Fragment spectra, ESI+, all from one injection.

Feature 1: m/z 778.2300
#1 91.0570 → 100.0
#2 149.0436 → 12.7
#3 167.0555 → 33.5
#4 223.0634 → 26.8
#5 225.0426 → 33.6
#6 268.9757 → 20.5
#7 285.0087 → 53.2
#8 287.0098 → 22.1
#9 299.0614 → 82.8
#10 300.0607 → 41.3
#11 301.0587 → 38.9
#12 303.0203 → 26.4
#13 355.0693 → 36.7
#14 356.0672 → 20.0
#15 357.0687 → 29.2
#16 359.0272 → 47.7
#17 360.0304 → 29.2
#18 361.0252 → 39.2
Likely siloxane background ion. Retention time: 22.8 min.

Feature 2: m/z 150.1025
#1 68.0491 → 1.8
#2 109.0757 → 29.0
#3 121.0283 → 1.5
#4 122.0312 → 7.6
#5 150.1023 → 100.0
The ion is C8H12N3+. A better scan would help confirm this. Retention time: 25.4 min.
Peaks: 150.1023: C8H12N3+ (precursor) | 109.0757: C6H9N2+ (C2H3N lost) | 68.0491: C4H6N+ (C4H6N2 lost)

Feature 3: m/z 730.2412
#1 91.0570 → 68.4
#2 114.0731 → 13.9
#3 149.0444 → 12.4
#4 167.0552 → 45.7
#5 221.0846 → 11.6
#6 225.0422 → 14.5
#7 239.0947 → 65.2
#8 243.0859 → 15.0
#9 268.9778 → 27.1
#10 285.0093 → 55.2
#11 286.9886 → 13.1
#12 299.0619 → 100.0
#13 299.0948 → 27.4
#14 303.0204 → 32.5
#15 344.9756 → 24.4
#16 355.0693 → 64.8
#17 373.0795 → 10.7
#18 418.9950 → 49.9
Likely siloxane background ion. Retention time: 23.6 min.

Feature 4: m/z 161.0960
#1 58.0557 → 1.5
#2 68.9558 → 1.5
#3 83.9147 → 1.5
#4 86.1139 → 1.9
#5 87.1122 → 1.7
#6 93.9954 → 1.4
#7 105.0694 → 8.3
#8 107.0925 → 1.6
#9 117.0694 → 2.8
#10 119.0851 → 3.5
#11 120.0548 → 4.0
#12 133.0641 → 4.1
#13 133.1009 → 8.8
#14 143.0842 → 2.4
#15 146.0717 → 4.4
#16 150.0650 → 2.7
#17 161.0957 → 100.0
The ion is C11H13O+. A better scan would help confirm this. Retention time: 25.7 min.
Peaks: 161.0957: C11H13O+ (precursor) | 146.0717: C10H10O+• | 143.0842: C11H11+ (H2O lost) | 133.1009: C10H13+ (CO lost) | 133.0641: C9H9O+ (C2H4 lost) | 119.0851: C9H11+ (C2H2O lost) | 117.0694: C9H9+ (C2H4O lost) | 105.0694: C8H9+ (C3H4O lost)

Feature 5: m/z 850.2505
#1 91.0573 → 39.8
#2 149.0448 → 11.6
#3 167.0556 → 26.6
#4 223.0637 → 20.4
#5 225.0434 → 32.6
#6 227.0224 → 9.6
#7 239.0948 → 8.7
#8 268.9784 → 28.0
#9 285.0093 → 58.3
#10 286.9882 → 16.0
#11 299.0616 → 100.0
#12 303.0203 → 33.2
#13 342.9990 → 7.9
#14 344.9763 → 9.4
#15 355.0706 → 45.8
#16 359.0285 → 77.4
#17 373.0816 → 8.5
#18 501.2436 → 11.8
Likely siloxane background ion. Retention time: 23.6 min.

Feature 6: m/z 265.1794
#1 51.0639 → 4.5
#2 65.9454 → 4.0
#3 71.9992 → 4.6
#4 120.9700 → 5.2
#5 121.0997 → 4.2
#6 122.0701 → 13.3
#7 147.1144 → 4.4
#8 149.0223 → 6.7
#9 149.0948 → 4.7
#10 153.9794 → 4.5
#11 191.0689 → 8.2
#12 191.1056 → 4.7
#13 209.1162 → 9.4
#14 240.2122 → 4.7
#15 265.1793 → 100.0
The ion is C16H25O3+. A better scan would help confirm this. Retention time: 25.7 min.

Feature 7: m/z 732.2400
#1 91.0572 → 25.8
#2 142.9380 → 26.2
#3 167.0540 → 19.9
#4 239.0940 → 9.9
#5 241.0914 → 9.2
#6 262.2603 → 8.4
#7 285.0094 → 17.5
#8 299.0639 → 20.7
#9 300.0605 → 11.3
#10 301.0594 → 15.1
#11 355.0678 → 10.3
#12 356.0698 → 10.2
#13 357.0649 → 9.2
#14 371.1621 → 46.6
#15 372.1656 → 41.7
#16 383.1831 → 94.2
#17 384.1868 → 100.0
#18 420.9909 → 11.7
Formula candidates: C38H42N3O8S2+, score 0.10. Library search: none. Retention time: 23.7 min.

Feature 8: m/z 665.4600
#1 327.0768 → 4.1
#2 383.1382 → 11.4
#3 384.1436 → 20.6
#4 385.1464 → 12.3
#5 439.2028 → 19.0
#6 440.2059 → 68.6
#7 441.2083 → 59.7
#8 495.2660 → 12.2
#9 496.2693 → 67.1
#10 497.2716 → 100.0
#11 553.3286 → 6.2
The ion is C42H64O4P+. What was isolated is the M+2 isotope of that ion. Retention time: 22.9 min.

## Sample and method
Acquired on: Q Exactive
Run type: blank
Data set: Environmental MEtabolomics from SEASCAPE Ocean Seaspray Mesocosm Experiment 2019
